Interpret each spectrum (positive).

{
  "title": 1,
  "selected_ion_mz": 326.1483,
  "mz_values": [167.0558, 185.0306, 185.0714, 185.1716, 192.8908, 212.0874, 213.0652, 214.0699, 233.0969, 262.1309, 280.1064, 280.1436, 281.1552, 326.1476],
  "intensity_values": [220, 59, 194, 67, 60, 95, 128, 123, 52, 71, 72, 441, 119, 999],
  "ion": ["", "", "C11H9N2O+", "", "", "", "C12H9N2O2+", "", "C17H13O+", "", "C16H14N3O2+", "C17H18N3O+", "", "C18H20N3O3+ precursor"]
}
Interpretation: C18H20N3O3+; most likely C18H19N3O3 as [M+H]+. No structure assigned. A better scan would help confirm this. Elutes at 5.3 min.

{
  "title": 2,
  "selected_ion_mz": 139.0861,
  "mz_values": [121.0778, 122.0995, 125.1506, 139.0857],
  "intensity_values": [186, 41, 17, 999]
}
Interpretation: Composition C7H11N2O+; not identified further. A better scan would help confirm this. Elutes at 5.3 min.

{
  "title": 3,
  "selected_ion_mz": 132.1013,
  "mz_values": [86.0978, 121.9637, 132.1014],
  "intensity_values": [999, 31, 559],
  "ion": ["C5H12N+", "", "C6H14NO2+ precursor"]
}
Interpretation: C6H14NO2+; most likely C6H13NO2 as [M+H]+. No structure assigned. Class: Carboxylic acids and derivatives. Elutes at 5.4 min.
Structure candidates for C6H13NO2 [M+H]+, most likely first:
- Leucine, CC(C)CC(N)C(=O)O, p=28%
- Isoleucine, CCC(C)C(N)C(=O)O, p=7%
- none of these, p=65%

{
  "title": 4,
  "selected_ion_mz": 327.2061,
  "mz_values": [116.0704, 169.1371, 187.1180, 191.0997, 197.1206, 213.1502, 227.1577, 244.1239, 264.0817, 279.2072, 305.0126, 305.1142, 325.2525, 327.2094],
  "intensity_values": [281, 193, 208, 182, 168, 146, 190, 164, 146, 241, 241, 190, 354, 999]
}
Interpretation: Low-mass fragments fit 116.0704 C5H10NO2+. No formula scored well. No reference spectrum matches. Elutes at 5.4 min.

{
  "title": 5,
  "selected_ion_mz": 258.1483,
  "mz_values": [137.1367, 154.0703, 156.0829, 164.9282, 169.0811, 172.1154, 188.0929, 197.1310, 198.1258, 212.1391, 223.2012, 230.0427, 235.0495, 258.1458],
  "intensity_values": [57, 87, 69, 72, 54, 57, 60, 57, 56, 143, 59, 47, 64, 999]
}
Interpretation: Best ion formula, uncertain: C16H20NO2+. A better scan would help confirm this. Elutes at 5.4 min.

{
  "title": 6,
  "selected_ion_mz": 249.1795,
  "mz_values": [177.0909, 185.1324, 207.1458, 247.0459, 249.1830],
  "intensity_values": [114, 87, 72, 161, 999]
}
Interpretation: Best ion formula, uncertain: C14H26NaO2+. Another ion of the same compound would help confirm this. Elutes at 5.5 min.

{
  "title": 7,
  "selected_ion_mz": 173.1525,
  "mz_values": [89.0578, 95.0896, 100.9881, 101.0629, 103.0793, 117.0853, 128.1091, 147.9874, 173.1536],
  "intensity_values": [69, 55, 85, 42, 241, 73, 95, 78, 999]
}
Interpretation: Best ion formula, uncertain: C10H21O2+. Elutes at 5.5 min.

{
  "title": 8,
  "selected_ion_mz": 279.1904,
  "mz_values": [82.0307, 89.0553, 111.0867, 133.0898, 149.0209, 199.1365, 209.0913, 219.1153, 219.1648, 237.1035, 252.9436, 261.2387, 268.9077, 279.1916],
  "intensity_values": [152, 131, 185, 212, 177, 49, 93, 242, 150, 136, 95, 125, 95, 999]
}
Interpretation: Best ion formula, uncertain: C15H28NaO3+. Another ion of the same compound would help confirm this. Elutes at 5.5 min.

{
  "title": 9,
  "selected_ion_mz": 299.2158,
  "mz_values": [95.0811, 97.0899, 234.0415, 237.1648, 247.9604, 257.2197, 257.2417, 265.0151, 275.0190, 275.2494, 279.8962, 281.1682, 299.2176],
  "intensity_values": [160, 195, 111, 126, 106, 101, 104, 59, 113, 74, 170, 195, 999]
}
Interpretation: Best ion formula, uncertain: C15H32NaO4+. Another ion of the same compound would help confirm this. Elutes at 5.5 min.

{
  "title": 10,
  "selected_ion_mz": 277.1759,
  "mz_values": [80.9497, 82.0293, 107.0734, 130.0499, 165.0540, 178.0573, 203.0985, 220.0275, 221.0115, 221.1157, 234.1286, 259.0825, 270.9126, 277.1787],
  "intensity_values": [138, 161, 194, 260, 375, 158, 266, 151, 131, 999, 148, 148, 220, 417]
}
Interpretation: Best ion formula, uncertain: C17H25O3+. A better scan would help confirm this. Much of the strong signal is not assigned to this ion. Elutes at 5.6 min.

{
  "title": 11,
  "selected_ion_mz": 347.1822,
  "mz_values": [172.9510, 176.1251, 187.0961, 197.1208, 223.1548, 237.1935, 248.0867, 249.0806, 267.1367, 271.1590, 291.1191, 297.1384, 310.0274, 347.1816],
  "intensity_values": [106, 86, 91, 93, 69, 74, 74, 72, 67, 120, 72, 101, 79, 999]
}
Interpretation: Best ion formula, uncertain: C18H28NaO5+. Another ion of the same compound would help confirm this. Elutes at 5.6 min.

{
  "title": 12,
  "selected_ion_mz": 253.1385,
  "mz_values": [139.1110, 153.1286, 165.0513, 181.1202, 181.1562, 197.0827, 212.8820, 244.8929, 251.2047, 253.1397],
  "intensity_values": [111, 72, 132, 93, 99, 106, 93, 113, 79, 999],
  "ion": ["", "C10H17O+", "C7H10NaO3+", "", "C10H22NaO+", "", "", "", "", "C12H22NaO4+ precursor"]
}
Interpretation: Tentatively Dibutyl succinate, CCCCOC(=O)CCC(=O)OCCCC (C12H22O4, [M+Na]+). Another ion of the same compound would help confirm this. Elutes at 5.7 min.

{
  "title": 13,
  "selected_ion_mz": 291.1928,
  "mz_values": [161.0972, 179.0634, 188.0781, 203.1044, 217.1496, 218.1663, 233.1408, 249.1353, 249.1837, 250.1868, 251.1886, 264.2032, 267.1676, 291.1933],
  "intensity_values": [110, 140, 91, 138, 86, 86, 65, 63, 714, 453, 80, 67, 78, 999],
  "ion": ["C11H13O+", "", "", "C13H15O2+", "", "", "", "", "C16H25O2+", "", "", "", "", "C18H27O3+ precursor"]
}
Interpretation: Best ion formula, uncertain: C18H27O3+. Elutes at 5.7 min.

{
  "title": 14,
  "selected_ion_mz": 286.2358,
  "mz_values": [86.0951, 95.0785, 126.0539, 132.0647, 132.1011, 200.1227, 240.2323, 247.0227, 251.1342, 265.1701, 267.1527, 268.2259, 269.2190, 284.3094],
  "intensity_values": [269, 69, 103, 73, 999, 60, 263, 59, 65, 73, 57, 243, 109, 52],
  "ion": ["C5H12N+", "", "C6H8NO2+", "C5H10NO3+", "C6H14NO2+", "", "C15H30NO+", "", "", "", "", "C16H30NO2+", "", ""]
}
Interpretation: C16H32NO3+; most likely C16H31NO3 as [M+H]+. No structure assigned. A better scan would help confirm this. Elutes at 5.7 min.
Structure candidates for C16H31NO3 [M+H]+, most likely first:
- 2-(decanoylamino)hexanoic acid, CCCCCCCCCC(=O)NC(CCCC)C(=O)O, p=23%
- Leu-C10:0, CCCCCCCCCC(=O)NC(CC(C)C)C(=O)O, p=10%
- 2-(decanoylamino)-3-methylpentanoic acid, CCCCCCCCCC(=O)NC(C(=O)O)C(C)CC (in silico), p=3%
- none of these, p=64%

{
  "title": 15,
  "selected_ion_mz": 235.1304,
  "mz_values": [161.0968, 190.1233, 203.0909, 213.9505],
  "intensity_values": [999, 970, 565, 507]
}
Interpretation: Best ion formula, uncertain: C14H19O3+. A better scan would help confirm this. Elutes at 5.7 min.

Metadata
Organism: Staphylococcus saprophyticus
MS platform: maXis
Sample: medium: Tryptic Soy Broth; extract: methanol; material: bacterial culture supernatant extract; setting: healthy human skin isolate
Project: Staphylococcus healthy skin isolates
